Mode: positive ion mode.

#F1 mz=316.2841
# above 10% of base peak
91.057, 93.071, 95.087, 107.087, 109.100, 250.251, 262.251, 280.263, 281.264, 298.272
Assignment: Best ion formula, uncertain: C18H38NO3+. Estimated probability 0.84. Retention 463 s.
Peak assignments: 93.071 C7H9+; 95.087 C7H11+; 109.100 C8H13+; 250.251 C17H32N+; 262.251 C18H32N+; 280.263 C18H34NO+; 298.272 C18H36NO2+

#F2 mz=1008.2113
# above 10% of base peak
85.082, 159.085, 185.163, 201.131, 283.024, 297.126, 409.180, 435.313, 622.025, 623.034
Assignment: Unassigned. Retention 473 s.

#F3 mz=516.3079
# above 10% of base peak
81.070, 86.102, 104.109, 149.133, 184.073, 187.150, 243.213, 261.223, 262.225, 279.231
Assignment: Fragments with one fitting formula: 149.133 C11H17+, 104.109 C5H14NO+. Often a marker: 104.109 (choline); isomers are possible. Retention 475 s.

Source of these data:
Organism or sample type: Solanum tuberosum
Instrument: maXis Impact
Run details: material: potato tuber; treatment: Baked; strain: Mountain Rose; flesh color: Red; method: C18 reversed-phase, positive polarity, maXis Impact
Project: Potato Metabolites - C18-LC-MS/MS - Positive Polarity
